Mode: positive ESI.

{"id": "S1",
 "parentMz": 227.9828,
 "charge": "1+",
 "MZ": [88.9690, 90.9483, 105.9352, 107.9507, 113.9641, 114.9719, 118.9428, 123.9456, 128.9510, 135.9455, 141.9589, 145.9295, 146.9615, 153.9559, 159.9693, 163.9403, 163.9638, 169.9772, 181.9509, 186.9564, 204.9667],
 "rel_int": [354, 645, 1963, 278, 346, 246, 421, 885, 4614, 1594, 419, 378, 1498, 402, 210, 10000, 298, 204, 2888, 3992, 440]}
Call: Likely inorganic or metal-containing ion. Estimated probability 0.80. Retention 5.4 min.

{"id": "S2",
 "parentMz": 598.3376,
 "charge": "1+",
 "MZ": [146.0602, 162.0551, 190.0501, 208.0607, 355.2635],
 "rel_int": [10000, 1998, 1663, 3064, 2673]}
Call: Tentative formulas, best first: C34H48NO8+, score 0.87. If C34H48NO8+: fragments: 355.2635 C24H35O2+, 208.0607 C10H10NO4+, 190.0501 C10H8NO3+, 162.0551 C9H8NO2+, 146.0602 C9H8NO+. Retention 5.6 min.

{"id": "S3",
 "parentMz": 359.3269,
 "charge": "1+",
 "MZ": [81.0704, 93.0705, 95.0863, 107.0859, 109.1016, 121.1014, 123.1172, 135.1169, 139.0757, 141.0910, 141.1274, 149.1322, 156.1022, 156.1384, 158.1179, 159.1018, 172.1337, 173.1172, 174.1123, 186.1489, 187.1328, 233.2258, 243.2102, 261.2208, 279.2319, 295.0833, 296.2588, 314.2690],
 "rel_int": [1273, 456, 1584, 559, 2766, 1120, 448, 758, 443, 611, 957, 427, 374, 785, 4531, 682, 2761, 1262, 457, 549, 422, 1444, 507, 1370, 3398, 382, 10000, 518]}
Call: Tentative composition C20H43N2O3+. Estimated probability 0.67. Retention 5.6 min.
Peaks:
  81.0704: C6H9+
  93.0705: C7H9+
  95.0863: C7H11+
  107.0859: C8H11+
  109.1016: C8H13+
  123.1172: C9H15+
  135.1169: C10H15+
  139.0757: C8H11O2+
  141.0910: C8H13O2+
  141.1274: C9H17O+
  149.1322: C11H17+
  156.1384: C9H18NO+
  158.1179: C8H16NO2+
  159.1018: C8H15O3+
  172.1337: C9H18NO2+
  173.1172: C9H17O3+
  174.1123: C8H16NO3+
  186.1489: C10H20NO2+
  187.1328: C10H19O3+
  296.2588: C18H34NO2+ loss of C2H9NO
  314.2690: C18H36NO3+ loss of C2H7N

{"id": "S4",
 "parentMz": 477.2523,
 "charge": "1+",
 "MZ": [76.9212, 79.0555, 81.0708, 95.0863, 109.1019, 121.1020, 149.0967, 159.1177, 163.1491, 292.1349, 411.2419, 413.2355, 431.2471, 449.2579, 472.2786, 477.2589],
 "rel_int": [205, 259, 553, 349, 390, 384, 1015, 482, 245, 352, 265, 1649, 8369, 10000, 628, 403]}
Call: Tentative formulas, best first: C23H41O8S+, score 0.15. Precursor loses CO to 449.2579, CH2O2 to 431.2471. Fragments with one fitting formula: 149.0967 C10H13O+. Retention 5.3 min.

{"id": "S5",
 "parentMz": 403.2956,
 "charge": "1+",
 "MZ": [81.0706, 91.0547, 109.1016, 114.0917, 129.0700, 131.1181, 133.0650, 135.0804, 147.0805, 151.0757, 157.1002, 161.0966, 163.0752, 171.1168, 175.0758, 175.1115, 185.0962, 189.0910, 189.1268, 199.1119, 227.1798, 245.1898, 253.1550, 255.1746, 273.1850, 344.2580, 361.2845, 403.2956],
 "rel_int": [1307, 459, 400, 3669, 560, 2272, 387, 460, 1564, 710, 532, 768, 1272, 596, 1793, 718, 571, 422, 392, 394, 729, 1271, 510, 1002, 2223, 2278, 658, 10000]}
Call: Fragments with one fitting formula: 171.1168 C13H15+, 151.0757 C9H11O2+, 135.0804 C9H11O+, 131.1181 C6H15N2O+, 129.0700 C10H9+, 114.0917 C6H12NO+, 109.1016 C8H13+, 91.0547 C7H7+, 81.0706 C6H9+. Retention 5.4 min.

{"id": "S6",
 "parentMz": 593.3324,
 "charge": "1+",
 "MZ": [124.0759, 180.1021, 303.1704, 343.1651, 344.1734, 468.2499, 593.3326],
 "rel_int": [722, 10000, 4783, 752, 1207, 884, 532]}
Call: Likely Urobilinogen, CCC1=C(C)C(Cc2[nH]c(Cc3[nH]c(CC4NC(=O)C(C)=C4CC)c(C)c3CCC(=O)O)c(CCC(=O)O)c2C)NC1=O (C33H44N4O6, [M+H]+). Likely class: Tetrapyrroles and derivatives. Estimated probability 0.70. Retention 5.3 min.
Peaks:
  124.0759: C7H10NO+
  180.1021: C10H14NO2+
  303.1704: C17H23N2O3+
  343.1651: C19H23N2O4+
  344.1734: C19H24N2O4+•
  468.2499: C26H34N3O5+
  593.3326: C33H45N4O6+ precursor
Structure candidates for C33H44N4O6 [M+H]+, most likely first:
  Urobilinogen, CCC1=C(C)C(Cc2[nH]c(Cc3[nH]c(CC4NC(=O)C(C)=C4CC)c(C)c3CCC(=O)O)c(CCC(=O)O)c2C)NC1=O, p=0.70
  CCC1=C(C)C(Cc2[nH]c(Cc3[nH]c(CC4NC(=O)C(CC)=C4C)c(C)c3CCC(=O)O)c(CCC(=O)O)c2C)NC1=O, p=0.06
  not listed, p=0.24

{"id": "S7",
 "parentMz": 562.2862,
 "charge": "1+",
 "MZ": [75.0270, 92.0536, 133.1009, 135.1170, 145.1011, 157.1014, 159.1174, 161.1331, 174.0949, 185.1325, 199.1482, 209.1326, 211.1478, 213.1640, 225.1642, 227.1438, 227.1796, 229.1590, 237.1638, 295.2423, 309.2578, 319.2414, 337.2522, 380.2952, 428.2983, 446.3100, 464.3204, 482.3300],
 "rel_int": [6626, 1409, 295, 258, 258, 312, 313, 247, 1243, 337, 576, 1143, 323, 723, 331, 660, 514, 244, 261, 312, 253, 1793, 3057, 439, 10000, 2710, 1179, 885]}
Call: Likely formula C27H47NO7S2 ([M+H]+, ion C27H48NO7S2+). Retention 5.4 min.

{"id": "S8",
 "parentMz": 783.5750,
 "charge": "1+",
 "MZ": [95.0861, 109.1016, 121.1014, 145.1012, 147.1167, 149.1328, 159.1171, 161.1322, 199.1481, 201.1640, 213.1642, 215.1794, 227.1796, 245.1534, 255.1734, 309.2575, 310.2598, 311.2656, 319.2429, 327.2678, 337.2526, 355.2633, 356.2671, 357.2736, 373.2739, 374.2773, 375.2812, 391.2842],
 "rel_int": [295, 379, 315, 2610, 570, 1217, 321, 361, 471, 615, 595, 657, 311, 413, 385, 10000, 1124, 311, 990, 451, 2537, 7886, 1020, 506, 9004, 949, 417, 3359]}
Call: Tentative composition C48H79O8+. The call may need more than this one scan. Estimated probability 0.58. Retention 5.5 min.
Peaks:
  145.1012: C11H13+
  147.1167: C11H15+
  149.1328: C11H17+
  199.1481: C15H19+
  201.1640: C15H21+
  213.1642: C16H21+
  215.1794: C16H23+
  245.1534: C16H21O2+
  309.2575: C23H33+
  319.2429: C24H31+
  337.2526: C24H33O+
  355.2633: C24H35O2+
  373.2739: C24H37O3+
  391.2842: C24H39O4+
Structure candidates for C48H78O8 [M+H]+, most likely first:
  CC(CCC(=O)O)C1CCC2C3C(O)CC4CC(OC(=O)CCC(C)C5CCC6C7C(O)CC8CC(O)CCC8(C)C7CC(O)C56C)CCC4(C)C3CCC12C, p=0.20
  CC(CCC(=O)OC1CCC2(C)C(C1)CC(O)C1C2CC(O)C2(C)C(C(C)CCC(=O)O)CCC12)C1CCC2C3CCC4CC(O)CCC4(C)C3CC(O)C12C, p=0.05
  CC(CCC(=O)OC1CCC2(C)C(C1)CC(O)C1C2CC(O)C2(C)C(C(C)CCC(=O)O)CCC12)C1CCC2C3C(O)CC4CC(O)CCC4(C)C3CCC12C, p=0.04
  not listed, p=0.71

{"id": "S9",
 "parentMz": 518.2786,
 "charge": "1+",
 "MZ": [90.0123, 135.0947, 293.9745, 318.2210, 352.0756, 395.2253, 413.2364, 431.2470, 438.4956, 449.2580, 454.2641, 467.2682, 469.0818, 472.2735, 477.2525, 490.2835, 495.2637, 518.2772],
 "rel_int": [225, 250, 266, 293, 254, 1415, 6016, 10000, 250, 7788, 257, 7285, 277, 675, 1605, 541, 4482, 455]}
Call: Tentative formulas, best first: C25H44NO8S+, score 0.64. Top candidate: [M+H]+ of C25H43NO8S. If C25H44NO8S+: assigned ions: 490.2835 C24H44NO7S+, 477.2525 C23H41O8S+, 472.2735 C24H42NO6S+, 449.2580 C22H41O7S+, 431.2470 C22H39O6S+, 413.2364 C22H37O5S+, 395.2253 C22H35O4S+. Retention 5.3 min.

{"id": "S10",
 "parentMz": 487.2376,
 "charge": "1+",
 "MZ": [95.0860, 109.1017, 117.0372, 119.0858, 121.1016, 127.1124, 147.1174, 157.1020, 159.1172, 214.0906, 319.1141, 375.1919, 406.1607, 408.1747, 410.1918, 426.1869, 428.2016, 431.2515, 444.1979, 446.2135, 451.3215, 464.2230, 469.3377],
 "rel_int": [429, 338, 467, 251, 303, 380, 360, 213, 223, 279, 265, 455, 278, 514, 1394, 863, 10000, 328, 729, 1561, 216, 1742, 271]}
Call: Tentative composition C24H39O8S+. A better scan would help confirm this. Much of the strong signal is not assigned to this ion. Retention 5.3 min.

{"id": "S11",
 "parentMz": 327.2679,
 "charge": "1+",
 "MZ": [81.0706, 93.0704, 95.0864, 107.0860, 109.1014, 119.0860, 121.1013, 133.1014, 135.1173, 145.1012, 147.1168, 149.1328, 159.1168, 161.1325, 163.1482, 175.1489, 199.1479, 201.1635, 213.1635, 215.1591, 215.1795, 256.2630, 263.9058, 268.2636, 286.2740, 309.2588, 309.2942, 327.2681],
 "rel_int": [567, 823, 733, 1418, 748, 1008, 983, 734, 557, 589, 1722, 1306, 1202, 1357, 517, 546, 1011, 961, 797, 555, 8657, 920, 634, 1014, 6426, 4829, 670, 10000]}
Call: Tentative composition C23H35O+. Estimated probability 0.69. Retention 5.3 min.
Peaks:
  81.0706: C6H9+
  93.0704: C7H9+
  95.0864: C7H11+
  107.0860: C8H11+
  109.1014: C8H13+
  119.0860: C9H11+
  133.1014: C10H13+
  135.1173: C10H15+
  145.1012: C11H13+
  147.1168: C11H15+
  149.1328: C11H17+
  159.1168: C12H15+
  161.1325: C12H17+
  163.1482: C12H19+
  175.1489: C13H19+
  199.1479: C15H19+
  201.1635: C15H21+
  213.1635: C16H21+
  215.1795: C16H23+
  309.2588: C23H33+ loss of H2O
  327.2681: C23H35O+ precursor
Structure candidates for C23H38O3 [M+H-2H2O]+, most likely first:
  CC(CC=O)C1CCC2C3CCC4CC(O)CCC4(C)C3CC(O)C12C (in silico), p=0.15
  not listed, p=0.85

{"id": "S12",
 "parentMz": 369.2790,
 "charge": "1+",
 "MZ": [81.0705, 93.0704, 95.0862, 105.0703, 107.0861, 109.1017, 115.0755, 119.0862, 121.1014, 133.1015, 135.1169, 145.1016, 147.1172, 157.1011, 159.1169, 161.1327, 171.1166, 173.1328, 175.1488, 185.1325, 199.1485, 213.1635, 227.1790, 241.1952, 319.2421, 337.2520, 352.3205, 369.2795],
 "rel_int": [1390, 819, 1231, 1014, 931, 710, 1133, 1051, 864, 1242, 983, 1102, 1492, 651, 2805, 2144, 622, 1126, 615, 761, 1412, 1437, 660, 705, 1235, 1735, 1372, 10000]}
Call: Likely formula C25H40O4 ([M+H-2H2O]+, ion C25H37O2+). Likely class: Steroids and steroid derivatives. Estimated probability 0.87. Retention 5.4 min.
Peaks:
  81.0705: C6H9+
  93.0704: C7H9+
  95.0862: C7H11+
  105.0703: C8H9+
  107.0861: C8H11+
  109.1017: C8H13+
  115.0755: C6H11O2+
  119.0862: C9H11+
  133.1015: C10H13+
  135.1169: C10H15+
  145.1016: C11H13+
  147.1172: C11H15+
  157.1011: C12H13+
  159.1169: C12H15+
  161.1327: C12H17+
  171.1166: C13H15+
  173.1328: C13H17+
  175.1488: C13H19+
  185.1325: C14H17+
  199.1485: C15H19+
  213.1635: C16H21+
  227.1790: C17H23+
  241.1952: C18H25+
  319.2421: C24H31+ loss of CH6O2
  369.2795: C25H37O2+ precursor

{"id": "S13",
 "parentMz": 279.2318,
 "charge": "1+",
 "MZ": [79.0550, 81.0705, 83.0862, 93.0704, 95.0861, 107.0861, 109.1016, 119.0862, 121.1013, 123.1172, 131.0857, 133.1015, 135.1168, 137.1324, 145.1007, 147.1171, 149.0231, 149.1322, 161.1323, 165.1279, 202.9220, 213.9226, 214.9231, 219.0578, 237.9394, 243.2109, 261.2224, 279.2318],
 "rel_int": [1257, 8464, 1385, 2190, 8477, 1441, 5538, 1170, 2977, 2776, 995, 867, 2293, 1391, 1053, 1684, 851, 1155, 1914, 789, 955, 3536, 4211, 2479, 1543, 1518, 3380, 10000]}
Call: Probably FA 18:3, C18H30O2, as [M+H]+. Estimated probability 0.79. Retention 5.4 min.
Peaks:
  79.0550: C6H7+
  81.0705: C6H9+
  83.0862: C6H11+
  93.0704: C7H9+
  95.0861: C7H11+
  107.0861: C8H11+
  109.1016: C8H13+
  119.0862: C9H11+
  123.1172: C9H15+
  131.0857: C10H11+
  133.1015: C10H13+
  135.1168: C10H15+
  137.1324: C10H17+
  145.1007: C11H13+
  147.1171: C11H15+
  149.1322: C11H17+
  161.1323: C12H17+
  165.1279: C11H17O+
  243.2109: C18H27+ loss of 2 H2O
  261.2224: C18H29O+ loss of H2O
  279.2318: C18H31O2+ precursor

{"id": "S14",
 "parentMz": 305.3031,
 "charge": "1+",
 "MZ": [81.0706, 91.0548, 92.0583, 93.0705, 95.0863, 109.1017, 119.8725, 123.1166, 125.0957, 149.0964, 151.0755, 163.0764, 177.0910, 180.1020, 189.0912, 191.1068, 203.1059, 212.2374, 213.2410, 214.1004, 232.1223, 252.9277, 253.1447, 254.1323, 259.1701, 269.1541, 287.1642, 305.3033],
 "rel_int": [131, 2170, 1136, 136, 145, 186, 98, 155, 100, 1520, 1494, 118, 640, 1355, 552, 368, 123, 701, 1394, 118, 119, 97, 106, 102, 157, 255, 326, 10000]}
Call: Ion formula C21H38N+; adduct and structure open. The selected precursor is its M+1 isotope peak. Retention 5.4 min.

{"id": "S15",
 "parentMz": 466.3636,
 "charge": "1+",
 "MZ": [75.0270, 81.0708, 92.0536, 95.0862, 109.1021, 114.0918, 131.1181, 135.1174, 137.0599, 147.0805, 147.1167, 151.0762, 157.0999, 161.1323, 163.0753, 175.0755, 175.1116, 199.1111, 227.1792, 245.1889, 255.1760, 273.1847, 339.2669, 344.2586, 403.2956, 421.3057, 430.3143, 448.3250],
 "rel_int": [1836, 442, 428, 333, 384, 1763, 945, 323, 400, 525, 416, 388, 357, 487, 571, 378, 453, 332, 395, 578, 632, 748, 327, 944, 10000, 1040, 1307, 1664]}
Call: Tentative formulas, best first: C26H48N3O4+, score 0.21. Precursor loses C2H7N to 421.3057. Fragments with one fitting formula: 131.1181 C6H15N2O+, 114.0918 C6H12NO+. Retention 5.5 min.

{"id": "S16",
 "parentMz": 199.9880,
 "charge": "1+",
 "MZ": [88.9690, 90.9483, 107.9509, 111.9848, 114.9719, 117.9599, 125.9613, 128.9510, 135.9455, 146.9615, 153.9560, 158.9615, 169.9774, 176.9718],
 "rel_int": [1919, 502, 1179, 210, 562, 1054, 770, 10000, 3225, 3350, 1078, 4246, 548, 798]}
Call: Likely inorganic or metal-containing ion. Estimated probability 0.80. Retention 5.5 min.

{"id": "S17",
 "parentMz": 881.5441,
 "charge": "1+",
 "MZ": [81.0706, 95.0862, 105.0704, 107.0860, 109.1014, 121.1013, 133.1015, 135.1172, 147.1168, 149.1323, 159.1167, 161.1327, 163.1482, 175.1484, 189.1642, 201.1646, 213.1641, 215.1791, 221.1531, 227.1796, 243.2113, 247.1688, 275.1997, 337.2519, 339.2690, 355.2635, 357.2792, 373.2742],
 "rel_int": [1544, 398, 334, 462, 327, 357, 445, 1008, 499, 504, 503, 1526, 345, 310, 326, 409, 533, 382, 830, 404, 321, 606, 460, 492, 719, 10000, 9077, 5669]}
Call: Fragments with one fitting formula: 161.1327 C12H17+, 159.1167 C12H15+, 149.1323 C11H17+, 135.1172 C10H15+, 81.0706 C6H9+. Retention 5.3 min.

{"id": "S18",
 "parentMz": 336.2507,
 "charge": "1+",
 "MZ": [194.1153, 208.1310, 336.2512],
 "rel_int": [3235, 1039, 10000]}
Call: Likely formula C18H35NO3 ([M+Na]+, ion C18H35NNaO3+). Likely class: Carboxylic acids and derivatives. A better scan would help confirm this. Estimated probability 0.72. Retention 5.5 min.
Peaks:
  194.1153: C9H17NNaO2+
  208.1310: C10H19NNaO2+
  336.2512: C18H35NNaO3+ precursor
Structure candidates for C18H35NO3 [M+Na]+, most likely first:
  N-palmitoylglycine, CCCCCCCCCCCCCCCC(=O)NCC(=O)O, p=0.19
  9-(nonanoylamino)nonanoic Acid, CCCCCCCCC(=O)NCCCCCCCCC(=O)O, p=0.03
  not listed, p=0.78

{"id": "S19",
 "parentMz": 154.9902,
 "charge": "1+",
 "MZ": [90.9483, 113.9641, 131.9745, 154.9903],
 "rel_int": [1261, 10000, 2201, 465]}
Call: Likely inorganic or metal-containing ion. Estimated probability 0.80. Retention 5.5 min.

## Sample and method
Species: Mus musculus
Instrument: Q Exactive
Sample: treatment: iron-deficient diet; extract: methanol-water (4:1); method: C18 reverse phase, ESI positive, Q Exactive, microflow; material: feces; time: day 12; diet phase: returned to normal diet; health: healthy
Study: 09182020 Mouse diet study microflow
